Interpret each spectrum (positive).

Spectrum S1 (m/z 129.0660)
129.0661  1.000 C5H9N2O2+ (precursor)
115.0150  0.666
101.0713  0.549 C4H9N2O+ (CO lost)
84.0446  0.750 C4H6NO+ (CH3NO lost)
82.1098  0.079
76.0800  0.073
72.0445  0.860 C3H6NO+ (C2H3NO lost)
68.9374  0.069
62.9698  0.073
61.0046  0.081
56.0499  0.533 C3H6N+ (C2H3NO2 lost)
55.9349  0.977
55.0183  0.372 C3H3O+ (C2H6N2O lost)
Assignment: The ion is C5H9N2O2+. Likely class: Carboxylic acids and derivatives. It comes off at 1.6 min.

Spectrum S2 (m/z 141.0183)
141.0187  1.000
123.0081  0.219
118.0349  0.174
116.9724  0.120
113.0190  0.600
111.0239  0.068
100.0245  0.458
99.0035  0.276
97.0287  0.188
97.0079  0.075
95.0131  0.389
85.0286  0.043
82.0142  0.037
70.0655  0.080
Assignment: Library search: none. Formula: undetermined. Precursor loses H2O to 123.0081, CO2 to 97.0287, CH2O2 to 95.0131. Low-mass fragments fit 97.0287 C5H5O2+, 95.0131 C5H3O2+, 85.0286 C4H5O2+. It comes off at 1.6 min.

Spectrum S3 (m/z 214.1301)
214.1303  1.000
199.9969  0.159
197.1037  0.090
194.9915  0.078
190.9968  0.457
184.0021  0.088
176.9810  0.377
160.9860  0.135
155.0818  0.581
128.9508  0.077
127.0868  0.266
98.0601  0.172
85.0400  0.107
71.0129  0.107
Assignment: The ion is C8H16N5O2+. A better scan would help confirm this. It comes off at 1.6 min.

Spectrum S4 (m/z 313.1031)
313.1035  1.000 C13H17N2O7+ (precursor)
295.0921  0.142 C13H15N2O6+ (H2O lost)
283.7491  0.021
249.0866  0.022 C12H13N2O4+ (CH2O2 + H2O lost)
223.0715  0.029 C10H11N2O4+ (C3H6O3 lost)
185.0712  0.109 C11H9N2O+
177.0660  0.026 C9H9N2O2+
163.0064  0.022
161.0708  0.025 C9H9N2O+
159.0550  0.035 C9H7N2O+
147.0556  0.085 C8H7N2O+
135.0562  0.023 C7H7N2O+
119.0603  0.026 C7H7N2+
109.0588  0.020
Assignment: Likely formula C13H16N2O7 ([M+H]+, ion C13H17N2O7+). It comes off at 2.3 min.

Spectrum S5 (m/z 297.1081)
297.1079  1.000 C13H17N2O6+ (precursor)
279.0972  0.404 C13H15N2O5+ (H2O lost)
235.0713  0.025 C11H11N2O4+ (C2H6O2 lost)
231.0766  0.036 C12H11N2O3+ (CH6O3 lost)
207.0760  0.084 C10H11N2O3+ (C3H6O3 lost)
189.0664  0.044 C10H9N2O2+
185.0713  0.142 C11H9N2O+
172.1117  0.022 C12H14N+
161.0712  0.286 C9H9N2O+
157.0759  0.028 C10H9N2+
135.0557  0.023 C7H7N2O+
119.0604  0.043 C7H7N2+
94.9860  0.025
87.9065  0.024
Assignment: Likely formula C13H16N2O6 ([M+H]+, ion C13H17N2O6+). It comes off at 2.4 min.

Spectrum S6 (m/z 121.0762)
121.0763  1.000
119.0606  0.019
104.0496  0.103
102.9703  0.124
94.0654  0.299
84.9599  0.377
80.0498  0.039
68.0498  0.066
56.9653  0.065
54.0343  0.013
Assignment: Likely formula C7H8N2 ([M+H]+, ion C7H9N2+). It comes off at 2.6 min.

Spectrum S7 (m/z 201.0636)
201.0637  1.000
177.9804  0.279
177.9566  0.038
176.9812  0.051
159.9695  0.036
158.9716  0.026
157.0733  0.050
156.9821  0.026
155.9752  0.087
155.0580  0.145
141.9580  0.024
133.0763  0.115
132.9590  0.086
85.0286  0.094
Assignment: The ion is C9H10N2NaO2+. This ion alone may not settle the call. It comes off at 2.8 min.

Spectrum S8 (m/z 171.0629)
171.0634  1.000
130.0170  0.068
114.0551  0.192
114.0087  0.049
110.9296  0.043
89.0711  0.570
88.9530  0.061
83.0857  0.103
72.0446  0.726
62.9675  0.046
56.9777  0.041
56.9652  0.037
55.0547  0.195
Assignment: Best ion formula, uncertain: C6H12NaO4+. It comes off at 3.5 min.

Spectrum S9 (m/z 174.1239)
174.1240  1.000 C7H16N3O2+ (precursor)
171.8829  0.055
135.9437  0.054
98.9172  0.061
87.0443  0.237 C4H7O2+ (C3H9N3 lost)
71.0606  0.112 C3H7N2+
59.9014  0.048
Assignment: Likely formula C7H15N3O2 ([M+H]+, ion C7H16N3O2+). Likely class: Carboxylic acids and derivatives. It comes off at 3.5 min.

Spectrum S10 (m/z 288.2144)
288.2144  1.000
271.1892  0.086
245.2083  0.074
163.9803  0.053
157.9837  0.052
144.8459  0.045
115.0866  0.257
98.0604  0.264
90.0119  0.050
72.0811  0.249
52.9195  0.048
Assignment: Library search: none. Formula: undetermined. Precursor loses NH3 to 271.1892, HNCO to 245.2083. Low-mass fragments fit 72.0811 C4H10N+. It comes off at 4.2 min.

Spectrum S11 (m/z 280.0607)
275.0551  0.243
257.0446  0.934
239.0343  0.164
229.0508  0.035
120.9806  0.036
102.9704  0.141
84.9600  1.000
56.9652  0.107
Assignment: Reads as calcium adduct ion (CaC10H14N3O4+). It comes off at 4.3 min.

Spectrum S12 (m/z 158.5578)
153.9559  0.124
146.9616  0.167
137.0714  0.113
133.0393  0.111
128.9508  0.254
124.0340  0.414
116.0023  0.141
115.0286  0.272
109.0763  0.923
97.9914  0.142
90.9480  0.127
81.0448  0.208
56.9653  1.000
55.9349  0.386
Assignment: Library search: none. Formula: undetermined. It comes off at 4.3 min.

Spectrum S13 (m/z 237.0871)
237.0869  1.000 C11H13N2O4+ (precursor)
227.2612  0.064
173.0713  0.354 C10H9N2O+ (CH2O2 + H2O lost)
145.0759  0.221 C9H9N2+ (C2H4O4 lost)
Assignment: Likely formula C11H12N2O4 ([M+H]+, ion C11H13N2O4+). It comes off at 4.5 min.
Candidates for C11H12N2O4 [M+H]+, with the chance of each: O=C(O)C1CC2(O)c3cccc(O)c3NC2N1: 0.14; other: 0.86

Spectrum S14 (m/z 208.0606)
208.0610  0.772 C10H10NO4+ (precursor)
202.9623  0.161
190.0500  0.399 C10H8NO3+ (H2O lost)
184.9692  0.202
162.0552  0.489 C9H8NO2+ (CH2O2 lost)
149.0599  0.131 C9H9O2+ (CHNO2 lost)
144.0446  0.295 C9H6NO+ (CH2O2 + H2O lost)
143.9970  0.298
134.0602  0.236 C8H8NO+ (C2H2O3 lost)
118.0652  0.265 C8H8N+ (C2H2O4 lost)
116.0500  0.153 C8H6N+ (C2H4O4 lost)
102.9704  0.199
91.0544  0.149 C7H7+
84.9599  1.000
Assignment: Likely formula C10H9NO4 ([M+H]+, ion C10H10NO4+). It comes off at 4.6 min.

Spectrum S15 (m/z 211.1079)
211.1080  1.000 C10H15N2O3+ (precursor)
167.1365  0.017
163.8343  0.017
152.9784  0.014
114.0552  0.144 C5H8NO2+ (C5H7NO lost)
98.0602  0.067 C5H8NO+
86.0601  0.102 C4H8NO+
70.0654  0.364 C4H8N+
68.0498  0.036 C4H6N+
Assignment: [M+H]+ of C10H14N2O3; a weak lead is Cyclic-Pro-hyp, O=C1C2CC(O)CN2C(=O)C2CCCN12 or something close to it. Likely class: Carboxylic acids and derivatives. It comes off at 4.8 min.
Candidates for C10H14N2O3 [M+H]+, with the chance of each: Cyclic-Pro-hyp, O=C1C2CC(O)CN2C(=O)C2CCCN12: 0.60; other: 0.40

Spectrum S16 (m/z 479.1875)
479.1894  0.175 C19H31N2O12+ (precursor)
276.1081  0.067 C11H18NO7+
204.0870  1.000 C8H14NO5+
186.0762  0.222 C8H12NO4+
168.0662  0.147 C8H10NO3+
144.0658  0.220 C6H10NO3+
138.0552  0.703 C7H8NO2+
126.0554  0.199 C6H8NO2+
109.0288  0.034
98.0603  0.068 C5H8NO+
97.0283  0.041 C5H5O2+
96.0445  0.217 C5H6NO+
84.0448  0.142 C4H6NO+
Assignment: [M+H-H2O]+ of C19H32N2O13; probably (NAG)(NAM)-None, CC(=O)NC1C(OC2C(CO)OC(O)C(NC(C)=O)C2OC(C)C(=O)O)OC(CO)C(O)C1O or a near isomer. Likely class: Organooxygen compounds. It comes off at 4.9 min.
Candidates, with the chance of each: (NAG)(NAM)-None, CC(=O)NC1C(OC2C(CO)OC(O)C(NC(C)=O)C2OC(C)C(=O)O)OC(CO)C(O)C1O as [M+H-H2O]+: 0.48; (NAG)(anNAM)-None, CC(=O)NC1C(OC2C3COC(O3)C(NC(C)=O)C2OC(C)C(=O)O)OC(CO)C(O)C1O as [M+H]+: 0.07; beta-MurNAc-(1->4)-GlcpNAc, CC(=O)NC1C(O)OC(CO)C(OC2OC(CO)C(O)C(OC(C)C(=O)O)C2NC(C)=O)C1O as [M+H-H2O]+: 0.07; CC(=O)NC1C(OC(=O)C(C)OC2C(O)C(CO)OC(O)C2NC(C)=O)OC(CO)C(O)C1O as [M+H-H2O]+: 0.03; other: 0.35

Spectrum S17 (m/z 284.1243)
214.8741  0.061
184.8919  0.068
116.0709  1.000 C5H10NO2+
84.0445  0.329 C4H6NO+
70.0654  0.500 C4H8N+
Assignment: Likely formula C12H17N3O5 ([M+H]+, ion C12H18N3O5+). It comes off at 5.0 min.
Candidates for C12H17N3O5 [M+H]+, with the chance of each: O=C1CCC(C(=O)NCC(=O)N2CCCC2C(=O)O)N1: 0.28; CC1(C)NC(=O)N(CC(=O)N(CC(=O)O)C2CC2)C1=O: 0.07; other: 0.65

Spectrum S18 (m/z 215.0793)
215.0795  1.000 C10H12N2NaO2+ (precursor)
209.9061  0.010
171.0897  0.015 C9H12N2Na+ (CO2 lost)
169.0741  0.125 C9H10N2Na+ (CH2O2 lost)
147.0920  0.141 C9H11N2+ (CHNaO2 lost)
143.9114  0.009
136.0848  0.009
132.9034  0.014
100.9284  0.010
72.9845  0.009
66.9004  0.009
Assignment: Best ion formula, uncertain: C10H12N2NaO2+. It comes off at 5.3 min.

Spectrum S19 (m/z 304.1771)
304.1773  1.000 C15H22N5O2+ (precursor)
287.1518  0.040 C15H19N4O2+ (NH3 lost)
245.1290  0.109 C14H17N2O2+ (CH5N3 lost)
217.1342  0.069 C13H17N2O+ (C2H5N3O lost)
200.1074  0.073 C13H14NO+
175.0872  0.022 C10H11N2O+
172.1121  0.037 C12H14N+
147.0906  0.010
130.0654  0.011 C9H8N+
120.0811  0.096 C8H10N+
98.0603  0.172 C5H8NO+
91.0546  0.097 C7H7+
71.0494  0.009 C4H7O+
70.0653  0.029 C4H8N+
Assignment: [M+H]+ of C15H21N5O2; probably N=C(N)NCCCC1NC(=O)C(Cc2ccccc2)NC1=O or a near isomer. Likely class: Carboxylic acids and derivatives. It comes off at 5.3 min.
Candidates for C15H21N5O2 [M+H]+, with the chance of each: N=C(N)NCCCC1NC(=O)C(Cc2ccccc2)NC1=O: 0.76; other: 0.24

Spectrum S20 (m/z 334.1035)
334.1039  1.000 C15H16N3O6+ (precursor)
290.1138  0.243 C14H16N3O4+ (CO2 lost)
272.1031  0.757 C14H14N3O3+ (CH2O3 lost)
209.0723  0.286 C13H9N2O+
198.1028  0.102 C12H12N3+
197.0714  0.115 C12H9N2O+
183.0917  0.139 C12H11N2+
181.0762  0.176 C12H9N2+
169.0763  0.052 C11H9N2+
154.0656  0.098 C11H8N+
131.0608  0.122 C8H7N2+
119.0606  0.109 C7H7N2+
86.0964  0.089
80.0496  0.087 C5H6N+
Assignment: Likely formula C15H15N3O6 ([M+H]+, ion C15H16N3O6+). It comes off at 5.7 min.

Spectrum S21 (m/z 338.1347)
338.1345  0.450 C15H20N3O6+ (precursor)
292.1293  0.221 C14H18N3O4+ (CH2O2 lost)
281.1150  0.297
241.9509  0.044
235.1086  0.063 C12H15N2O3+
218.9979  0.043
173.0567  0.302 C6H9N2O4+
166.0868  0.471 C9H12NO2+
120.0812  1.000 C8H10N+
95.9398  0.038
74.0239  0.039
70.0290  0.046 C3H4NO+
58.0328  0.038
Assignment: [M+H]+ of C15H19N3O6; a weak lead is Gly-Asp-Phe, NCC(=O)NC(CC(=O)O)C(=O)NC(Cc1ccccc1)C(=O)O or something close to it. It comes off at 6.0 min.
Candidates for C15H19N3O6 [M+H]+, with the chance of each: Gly-Asp-Phe, NCC(=O)NC(CC(=O)O)C(=O)NC(Cc1ccccc1)C(=O)O: 0.53; other: 0.47

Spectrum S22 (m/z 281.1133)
281.1136  0.442 C13H17N2O5+ (precursor)
235.1082  0.621 C12H15N2O3+ (CH2O2 lost)
166.0866  0.347 C9H12NO2+
120.0810  1.000 C8H10N+
103.0544  0.092 C8H7+
74.0239  0.147 C2H4NO2+
70.0290  0.198 C3H4NO+
Assignment: Tentatively beta-aspartyl-phenylalanine, NC(CC(=O)NC(Cc1ccccc1)C(=O)O)C(=O)O (C13H16N2O5, [M+H]+). It comes off at 6.1 min.
Candidates for C13H16N2O5 [M+H]+, with the chance of each: beta-aspartyl-phenylalanine, NC(CC(=O)NC(Cc1ccccc1)C(=O)O)C(=O)O: 0.61; Asp-Phe, NC(CC(=O)O)C(=O)NC(Cc1ccccc1)C(=O)O: 0.05; other: 0.34

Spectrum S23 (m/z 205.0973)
205.0974  0.382 C11H13N2O2+ (precursor)
177.1026  0.233 C10H13N2O+ (CO lost)
160.0760  0.059 C10H10NO+ (CH3NO lost)
149.0239  0.038
132.0810  0.155 C9H10N+ (C2H3NO2 lost)
131.0496  0.091 C9H7O+ (C2H6N2O lost)
120.0811  1.000 C8H10N+ (C3H3NO2 lost)
114.0425  0.098
103.0546  0.103 C8H7+
91.0544  0.160 C7H7+
Assignment: [M+H]+ of C11H12N2O2; a weak lead is O=C1CNC(=O)C(Cc2ccccc2)N1 or something close to it. Likely class: Carboxylic acids and derivatives. It comes off at 6.7 min.
Candidates for C11H12N2O2 [M+H]+, with the chance of each: O=C1CNC(=O)C(Cc2ccccc2)N1: 0.58; other: 0.42

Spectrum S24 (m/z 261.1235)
261.1238  1.000 C14H17N2O3+ (precursor)
243.1135  0.019
233.1291  0.085 C13H17N2O2+ (CO lost)
215.1181  0.170 C13H15N2O+ (CH2O2 lost)
187.1231  0.070 C12H15N2+ (C2H2O3 lost)
170.0685  0.035
160.1121  0.033 C11H14N+
131.0496  0.024
120.0810  0.619 C8H10N+
114.0555  0.020
103.0546  0.026 C8H7+
91.0542  0.021
86.0603  0.240 C4H8NO+
68.0498  0.303 C4H6N+
Assignment: [M+H]+ of C14H16N2O3; probably cyclo(-L-Phe-D-6-Hyp), O=C1C(Cc2ccccc2)N=C(O)C2(O)CCCN12 or a near isomer. Likely class: Carboxylic acids and derivatives. It comes off at 7.9 min.
Candidates for C14H16N2O3 [M+H]+, with the chance of each: cyclo(Phe-4-Hyp), O=C1C(Cc2ccccc2)N=C(O)C2CC(O)CN12: 0.30; cyclo(-L-Phe-D-6-Hyp), O=C1C(Cc2ccccc2)N=C(O)C2(O)CCCN12: 0.22; O=C1NC(Cc2ccccc2)C(=O)N2CCC(O)C12: 0.08; 3S-hydroxylcyclo(S-Pro-S-Phe), O=C1NC(Cc2ccccc2)C(=O)N2C(O)CCC12: 0.06; other: 0.34

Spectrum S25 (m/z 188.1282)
170.1178  1.000 C9H16NO2+ (H2O lost)
153.0907  0.107 C9H13O2+ (H2O + NH3 lost)
142.1227  0.128 C8H16NO+ (CH2O2 lost)
135.0806  0.145 C9H11O+ (2 H2O + NH3 lost)
125.0963  0.202 C8H13O+ (CH5NO2 lost)
124.1120  0.070 C8H14N+ (CH2O2 + H2O lost)
124.0150  0.062
107.0856  0.147 C8H11+ (CH7NO3 lost)
97.1013  0.174 C7H13+ (C2H5NO3 lost)
83.0857  0.158 C6H11+
79.0543  0.096 C6H7+
67.0546  0.048 C5H7+
57.0703  0.056 C4H9+
55.0547  0.180 C4H7+
Assignment: Tentatively 9-amino-9-oxononanoic acid, NC(=O)CCCCCCCC(=O)O (C9H17NO3, [M+H]+). Likely class: Fatty Acyls. It comes off at 9.6 min.
Candidates for C9H17NO3 [M+H]+, with the chance of each: 9-amino-9-oxononanoic acid, NC(=O)CCCCCCCC(=O)O: 0.52; 8-amino-7-oxononanoic acid, CC(N)C(=O)CCCCCC(=O)O: 0.07; 8-amino-2-methyl-8-oxooctanoic acid, CC(CCCCCC(N)=O)C(=O)O: 0.05; other: 0.36

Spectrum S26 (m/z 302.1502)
302.1503  1.000 C16H20N3O3+ (precursor)
284.1398  0.968 C16H18N3O2+ (H2O lost)
284.1095  0.042
169.0975  0.106 C8H13N2O2+
158.0600  0.229 C10H8NO+
157.0973  0.146 C7H13N2O2+
157.0768  0.306 C10H9N2+
146.0602  0.193 C9H8NO+
141.1026  0.054 C7H13N2O+
132.0443  0.046 C8H6NO+
130.0657  0.310 C9H8N+
114.0428  0.041
82.0652  0.048 C5H8N+
72.0809  0.180 C4H10N+
Assignment: [M+H]+ of C16H19N3O3; a weak lead is CC(C)C1NC(=O)C2CC3(O)c4ccccc4NC3N2C1=O or something close to it. It comes off at 13.1 min.
Candidates for C16H19N3O3 [M+H]+, with the chance of each: CC(C)C1NC(=O)C2CC3(O)c4ccccc4NC3N2C1=O: 0.58; other: 0.42

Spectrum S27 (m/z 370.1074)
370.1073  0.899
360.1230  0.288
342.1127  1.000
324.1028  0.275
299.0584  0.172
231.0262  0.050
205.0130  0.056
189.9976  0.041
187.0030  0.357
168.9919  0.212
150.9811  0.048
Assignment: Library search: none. Ranked ion formulas (unconfirmed): C15H20N3O6S+, score 0.61. The first would be C15H19N3O6S as [M+H]+. Assuming C15H20N3O6S+: main product ions: 342.1127 C14H20N3O5S+, 324.1028 C14H18N3O4S+, 299.0584 C13H15O6S+, 168.9919 C2H5N2O5S+, 150.9811 C2H3N2O4S+. Precursor loses CO to 342.1127, CH2O2 to 324.1028. It comes off at 13.6 min.

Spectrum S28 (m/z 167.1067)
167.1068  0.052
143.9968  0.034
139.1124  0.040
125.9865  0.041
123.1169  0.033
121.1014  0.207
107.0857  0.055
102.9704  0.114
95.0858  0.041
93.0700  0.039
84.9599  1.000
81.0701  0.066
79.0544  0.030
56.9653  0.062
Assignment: The ion is C10H15O2+. Some main peaks are unassigned, so the spectrum may be mixed. It comes off at 14.4 min.

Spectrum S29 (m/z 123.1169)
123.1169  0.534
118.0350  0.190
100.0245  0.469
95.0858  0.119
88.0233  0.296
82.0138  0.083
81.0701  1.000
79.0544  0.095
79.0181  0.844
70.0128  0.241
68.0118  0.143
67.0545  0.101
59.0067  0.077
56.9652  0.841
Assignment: The ion is C9H15+. Some main peaks are unassigned, so the spectrum may be mixed. It comes off at 14.5 min.

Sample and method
Sample origin: Camellia sinensis
Acquired on: Thermo Q-Exactive Focus
Material: dark tea leaves
Dataset: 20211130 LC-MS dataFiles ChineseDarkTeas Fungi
Tags: Chinese dark teas, fungi
